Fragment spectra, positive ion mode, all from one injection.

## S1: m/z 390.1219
other peaks (up to 20%)	113.127 / 120.079 [C8H10N+] / 137.084 / 150.094 [C6H16NOS+] / 155.070 / 197.080 / 206.018 / 215.096 / 220.041 / 227.054 [C10H11O6+ (loss of C6H13NO2S)] / 241.075 [C8H17O6S+ (loss of C8H7NO2)] / 273.036 / 332.069 / 337.938 / 370.962
main peaks (over 20%)	196.079 [C10H14NOS+ (loss of C6H10O7)] / 214.089 [C10H16NO2S+ (loss of C6H8O6)] / 390.123 [precursor]
ID: Likely formula C16H24NO8S ([M]+, ion C16H24NO8S+). A better scan would help confirm this. (p = 0.70). Elutes at 1.9 min.
Candidates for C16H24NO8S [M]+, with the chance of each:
- COc1cc(C=CC(=O)OCC[N+](C)(C)C)cc(OC)c1OS(=O)(=O)O (in silico): 12%
- not listed: 88%

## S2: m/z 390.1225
other peaks (up to 20%)	91.033 / 120.077 / 137.080 [C5H13O4+] / 150.091 [C9H12NO+] / 151.094 / 152.060 / 198.075 [C9H12NO4+ (loss of C7H12O4S)] / 199.091 / 210.063 / 214.085 [C13H12NO2+ (loss of C3H12O6S)] / 251.037 / 272.139 / 332.067 / 343.193 / 345.137 / 377.341
main peaks (over 20%)	196.079 / 390.122 [precursor]
ID: Likely formula C16H24NO8S ([M]+, ion C16H24NO8S+). A better scan would help confirm this. (p = 0.70). Elutes at 1.9 min.
Candidates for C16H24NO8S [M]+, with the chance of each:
- COc1cc(C=CC(=O)OCC[N+](C)(C)C)cc(OC)c1OS(=O)(=O)O (in silico): 12%
- not listed: 88%

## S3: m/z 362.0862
other peaks (up to 20%)	107.034 / 135.060 / 152.062 / 155.803 / 163.075 [C10H11O2+ (loss of C5H6NNaO6)] / 181.008 / 182.070 / 184.063 / 186.055 [C11H8NO2+ (loss of C4H9NaO6)] / 187.028 / 187.054 / 199.036 / 315.990
main peaks (over 20%)	105.030 [C5H6NaO+] / 106.032 / 180.063 / 181.067 / 362.088
ID: Ion formula probably C15H17NNaO8+. This ion alone may not settle the call. (p = 0.65). Elutes at 2.0 min.

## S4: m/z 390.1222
other peaks (up to 20%)	138.089 / 150.090 [C9H12NO+] / 166.083 / 167.090 / 182.062 / 196.078 [C10H14NOS+ (loss of C6H10O7)] / 215.091 / 216.086
main peaks (over 20%)	214.089 [C10H16NO2S+ (loss of C6H8O6)] / 390.122 [precursor]
ID: Likely formula C16H24NO8S ([M]+, ion C16H24NO8S+). A better scan would help confirm this. (p = 0.75). Elutes at 2.0 min.
Candidates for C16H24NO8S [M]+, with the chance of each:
- COc1cc(C=CC(=O)OCC[N+](C)(C)C)cc(OC)c1OS(=O)(=O)O (in silico): 12%
- not listed: 88%

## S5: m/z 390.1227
other peaks (up to 20%)	138.089 / 150.089 / 166.083 / 167.090 / 182.063 / 196.078 [C10H14NOS+ (loss of C6H10O7)] / 215.093 / 216.088 / 357.203
main peaks (over 20%)	214.089 [C10H16NO2S+ (loss of C6H8O6)] / 390.122 [precursor]
ID: Likely formula C16H24NO8S ([M]+, ion C16H24NO8S+). Class: Cinnamic acids and derivatives. A better scan would help confirm this. (p = 0.76). Elutes at 2.0 min.
Candidates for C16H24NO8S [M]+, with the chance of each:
- COc1cc(C=CC(=O)OCC[N+](C)(C)C)cc(OC)c1OS(=O)(=O)O (in silico): 12%
- not listed: 88%

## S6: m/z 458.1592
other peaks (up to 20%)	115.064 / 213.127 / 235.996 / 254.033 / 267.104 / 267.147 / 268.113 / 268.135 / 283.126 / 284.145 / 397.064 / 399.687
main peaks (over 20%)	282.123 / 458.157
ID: Tentative formulas, best first: C19H28N3O8S+ (89% of fragment height). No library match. Elutes at 2.1 min.

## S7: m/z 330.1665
other peaks (up to 20%)	88.037 / 110.058 / 139.097 / 150.059 / 152.063 / 153.090 / 225.123 [C11H17N2O3+ (loss of C3H7NO3)] / 230.999 / 248.030 / 266.169 / 291.936 / 311.169 / 312.157 / 328.143 / 328.217
main peaks (over 20%)	106.047 / 149.057 / 197.127 [C10H17N2O2+ (loss of C4H7NO4)]
ID: Ion formula probably C14H24N3O6+. This ion alone may not settle the call. (p = 0.55). Elutes at 2.1 min.

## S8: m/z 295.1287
other peaks (up to 20%)	84.040 / 122.024 [C6H4NO2+ (loss of C8H15NO3)] / 129.128 / 130.047 / 136.064 / 167.089 / 177.955 / 188.032 / 234.926 / 237.099 / 244.149 / 277.105 / 279.129
main peaks (over 20%)	94.026 / 120.079 [C8H10N+ (loss of C6H9NO5)] / 166.084 / 278.100 [C14H16NO5+ (loss of NH3)] / 295.128 [precursor]
ID: Tentatively Glutamylphenylalanine, NC(CCC(=O)NC(Cc1ccccc1)C(=O)O)C(=O)O (C14H18N2O5, [M+H]+). (p = 0.56). Elutes at 2.1 min.
Candidates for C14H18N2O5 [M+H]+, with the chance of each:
- Glutamylphenylalanine, NC(CCC(=O)NC(Cc1ccccc1)C(=O)O)C(=O)O: 56%
- not listed: 44%

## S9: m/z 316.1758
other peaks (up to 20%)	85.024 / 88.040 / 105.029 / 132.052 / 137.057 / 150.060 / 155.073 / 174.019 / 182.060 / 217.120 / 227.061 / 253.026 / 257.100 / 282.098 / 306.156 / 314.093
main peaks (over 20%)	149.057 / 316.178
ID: Mass differences fit C3H9N to 257.100. No formula scored well. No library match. Elutes at 2.1 min.

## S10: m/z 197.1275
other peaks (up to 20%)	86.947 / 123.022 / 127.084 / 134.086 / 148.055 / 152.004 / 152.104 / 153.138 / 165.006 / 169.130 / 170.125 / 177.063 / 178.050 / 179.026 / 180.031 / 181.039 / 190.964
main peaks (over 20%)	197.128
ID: Mass differences fit CO2 to 153.138. By mass alone: 153.138 C9H17N2+. No formula scored well. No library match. Elutes at 2.1 min.

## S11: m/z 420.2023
other peaks (up to 20%)	199.111 [C14H15O+] / 201.127 [C14H17O+] / 202.130 / 227.143 [C16H19O+ (loss of C6H11NO6)] / 244.169 [C16H22NO+ (loss of C6H8O6)] / 245.172
main peaks (over 20%)	420.202 [precursor]
ID: [M+H]+ of C22H29NO7; a weak lead is O=C(O)C1OC(Oc2ccc3c(c2)C24CCCCC2C(C3)NCC4)C(O)C(O)C1O or something close to it. Class: Morphinans. (p = 0.68). Elutes at 2.1 min.
Candidates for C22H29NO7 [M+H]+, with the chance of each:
- O=C(O)C1OC(Oc2ccc3c(c2)C24CCCCC2C(C3)NCC4)C(O)C(O)C1O: 68%
- O=C(O)C1OC(Oc2ccc3c(c2)C24CCNC(CC2)CC4CC3)C(O)C(O)C1O: 4%
- not listed: 28%

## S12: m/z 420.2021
other peaks (up to 20%)	199.110 [C14H15O+] / 200.116 / 201.126 [C14H17O+] / 202.129 / 227.141 [C16H19O+ (loss of C6H11NO6)] / 244.169 [C16H22NO+ (loss of C6H8O6)] / 245.173
main peaks (over 20%)	420.202 [precursor]
ID: [M+H]+ of C22H29NO7; a weak lead is O=C(O)C1OC(Oc2ccc3c(c2)C24CCCCC2C(C3)NCC4)C(O)C(O)C1O or something close to it. Class: Morphinans. (p = 0.68). Elutes at 2.2 min.
Candidates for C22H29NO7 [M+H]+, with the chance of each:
- O=C(O)C1OC(Oc2ccc3c(c2)C24CCCCC2C(C3)NCC4)C(O)C(O)C1O: 68%
- O=C(O)C1OC(Oc2ccc3c(c2)C24CCNC(CC2)CC4CC3)C(O)C(O)C1O: 4%
- not listed: 28%

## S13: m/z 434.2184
other peaks (up to 20%)	199.111 [C14H15O+] / 201.126 [C14H17O+] / 259.189
main peaks (over 20%)	258.185 [C17H24NO+ (loss of C6H8O6)] / 434.218 [precursor]
ID: [M+H]+ of C23H31NO7; a weak lead is dextrorphan O-glucuronide, CN1CCC23CCCCC2C1Cc1ccc(OC2OC(C(=O)O)C(O)C(O)C2O)cc13 or something close to it. Class: Morphinans. (p = 0.68). Elutes at 2.2 min.
Candidates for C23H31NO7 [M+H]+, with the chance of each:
- dextrorphan O-glucuronide, CN1CCC23CCCCC2C1Cc1ccc(OC2OC(C(=O)O)C(O)C(O)C2O)cc13: 68%
- C[N+]1(C2OC(C(=O)[O-])C(O)C(O)C2O)CCC23CCCCC2C1Cc1ccc(O)cc13 (in silico): 3%
- not listed: 29%

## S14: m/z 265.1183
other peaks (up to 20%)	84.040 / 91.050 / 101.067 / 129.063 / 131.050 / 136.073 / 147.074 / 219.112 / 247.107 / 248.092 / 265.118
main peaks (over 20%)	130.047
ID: Phenylacetylglutamine, NC(=O)CCC(NC(=O)Cc1ccccc1)C(=O)O; C13H16N2O4, [M+H]+. No standard was run. Much of the strong signal is not assigned to this ion. Elutes at 2.2 min.

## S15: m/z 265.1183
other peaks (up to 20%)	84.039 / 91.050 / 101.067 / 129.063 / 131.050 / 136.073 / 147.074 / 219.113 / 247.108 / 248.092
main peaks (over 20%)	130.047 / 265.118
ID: Composition C13H17N2O4+; not identified further. Much of the strong signal is not assigned to this ion. Elutes at 2.2 min.

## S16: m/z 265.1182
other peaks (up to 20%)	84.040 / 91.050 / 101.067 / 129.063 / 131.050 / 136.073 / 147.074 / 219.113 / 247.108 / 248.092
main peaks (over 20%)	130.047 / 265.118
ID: Composition C13H17N2O4+; not identified further. Much of the strong signal is not assigned to this ion. Elutes at 2.2 min.

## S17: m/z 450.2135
other peaks (up to 20%)	199.110 [C14H15O+] / 200.117 / 201.126 [C14H17O+] / 227.143 [C16H19O+] / 256.170 [C17H22NO+ (loss of C6H10O7)] / 257.177 / 258.183 / 274.181 [C17H24NO2+ (loss of C6H8O6)] / 275.184 / 432.204 / 433.210
main peaks (over 20%)	450.213 [precursor]
ID: Likely formula C23H31NO8 ([M+H]+, ion C23H32NO8+). (p = 0.82). Elutes at 2.2 min.
Candidates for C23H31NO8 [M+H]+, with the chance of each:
- C[N+]1([O-])CCC23CCCCC2C1Cc1ccc(OC2OC(C(=O)O)C(O)C(O)C2O)cc13 (in silico): 11%
- CN1CCC23CCCCC2C1C(O)c1ccc(OC2OC(C(=O)O)C(O)C(O)C2O)cc13: 11%
- not listed: 78%

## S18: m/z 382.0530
other peaks (up to 20%)	84.077 / 123.078 / 135.051 / 136.073 / 137.081 / 154.084 / 169.050 / 215.016 / 235.083 / 254.157 / 269.116 / 303.099 / 304.092 [C14H14N3O5+ (loss of CH2S2)] / 317.190 / 318.197
main peaks (over 20%)	168.046 [C8H10NOS+] / 302.095 [C15H16N3O2S+ (loss of SO3)] / 382.052 [precursor]
ID: Likely formula C15H15N3O5S2 ([M+H]+, ion C15H16N3O5S2+). (p = 0.80). Elutes at 2.3 min.
Candidates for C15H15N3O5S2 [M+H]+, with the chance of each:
- COc1ccnc(CSc2nc3c(OS(=O)(=O)O)cccc3[nH]2)c1C (in silico): 15%
- COc1ccnc(CSc2nc3ccc(OS(=O)(=O)O)cc3[nH]2)c1C (in silico): 4%
- not listed: 81%

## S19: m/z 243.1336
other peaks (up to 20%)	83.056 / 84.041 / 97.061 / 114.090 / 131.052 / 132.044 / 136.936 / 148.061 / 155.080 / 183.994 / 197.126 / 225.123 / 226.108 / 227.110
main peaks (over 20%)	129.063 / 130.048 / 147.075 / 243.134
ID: Likely formula C11H18N2O4 ([M+H]+, ion C11H19N2O4+). Much of the strong signal is not assigned to this ion. Elutes at 2.3 min.

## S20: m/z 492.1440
other peaks (up to 20%)	135.053 / 150.088 / 151.097 / 182.062 [C9H12NOS+] / 183.066 / 283.131 / 317.115 / 318.109
main peaks (over 20%)	316.112 / 492.144 [precursor]
ID: Ion formula probably C22H26N3O8S+. (p = 0.70). Elutes at 2.3 min.
Candidates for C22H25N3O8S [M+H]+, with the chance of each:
- COc1c(C)cnc(CSc2nc3ccc(OC4OC(C(=O)O)C(O)C(O)C4O)cc3[nH]2)c1C (in silico): 17%
- not listed: 83%

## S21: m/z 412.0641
other peaks (up to 20%)	123.065 / 135.053 [C7H7N2O+] / 138.090 [C8H12NO+] / 166.076 / 167.095 / 184.094 / 199.060 / 284.104 / 298.119 [C16H16N3O3+ (loss of H2O3S2)] / 299.123 / 300.127 / 312.138 / 333.110 / 333.150 / 334.103 [C15H16N3O6+ (loss of CH2S2)]
main peaks (over 20%)	198.057 [C9H12NO2S+] / 332.106 [C16H18N3O3S+ (loss of SO3)] / 412.063 [precursor]
ID: Ion formula probably C16H18N3O6S2+. A better scan would help confirm this. (p = 0.72). Elutes at 2.3 min.
Candidates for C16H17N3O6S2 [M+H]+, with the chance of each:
- COc1c(C)cnc(CS(=O)c2nc3ccc(OS(=O)(=O)O)cc3[nH]2)c1C (in silico): 12%
- not listed: 88%

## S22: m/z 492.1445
other peaks (up to 20%)	135.053 / 150.089 / 151.096 / 166.030 / 182.062 [C9H12NOS+] / 183.066 / 283.132 / 284.134 / 311.086 / 317.115 / 318.110
main peaks (over 20%)	316.111 / 492.144 [precursor]
ID: Ion formula probably C22H26N3O8S+. (p = 0.70). Elutes at 2.3 min.
Candidates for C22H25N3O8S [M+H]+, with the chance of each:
- COc1c(C)cnc(CSc2nc3ccc(OC4OC(C(=O)O)C(O)C(O)C4O)cc3[nH]2)c1C (in silico): 17%
- not listed: 83%

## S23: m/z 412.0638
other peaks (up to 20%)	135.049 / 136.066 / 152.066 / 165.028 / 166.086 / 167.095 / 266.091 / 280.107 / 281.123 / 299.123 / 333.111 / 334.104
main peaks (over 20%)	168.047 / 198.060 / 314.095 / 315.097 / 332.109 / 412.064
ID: Ion formula probably C16H18N3O6S2+. A better scan would help confirm this. Elutes at 2.3 min.

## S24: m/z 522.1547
other peaks (up to 20%)	150.088 / 151.097 / 165.063 / 168.101 / 182.062 [C9H12NOS+] / 284.140 / 313.143 / 347.125 / 348.103
main peaks (over 20%)	346.123 / 522.155 [precursor]
ID: Likely formula C23H27N3O9S ([M+H]+, ion C23H28N3O9S+). Class: Organooxygen compounds. A better scan would help confirm this. (p = 0.72). Elutes at 2.3 min.

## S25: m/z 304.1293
other peaks (up to 20%)	101.069 / 129.064 / 131.064 / 158.059 [C10H8NO+ (loss of C5H10N2O3)] / 175.086 [C10H11N2O+ (loss of C5H7NO3)] / 241.097 [C14H13N2O2+ (loss of CH5NO2)] / 258.124 / 286.120 / 287.106 / 302.193
main peaks (over 20%)	130.062 / 147.073 / 304.128 [precursor]
ID: Tentatively indol-3-ylacetylglutamine, NC(=O)CCC(NC(=O)Cc1c[nH]c2ccccc12)C(=O)O (C15H17N3O4, [M+H]+). Class: Carboxylic acids and derivatives. (p = 0.66). Elutes at 2.4 min.
Candidates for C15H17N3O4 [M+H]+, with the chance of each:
- indol-3-ylacetylglutamine, NC(=O)CCC(NC(=O)Cc1c[nH]c2ccccc12)C(=O)O: 66%
- NC(=O)CCC(NC(=O)Cc1cc2ccccc2[nH]1)C(=O)O: 5%
- not listed: 29%

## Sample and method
Source: Homo sapiens
Acquired on: maXis
Clinical group: healthy
Material: urine
Title: DrugMetabolism
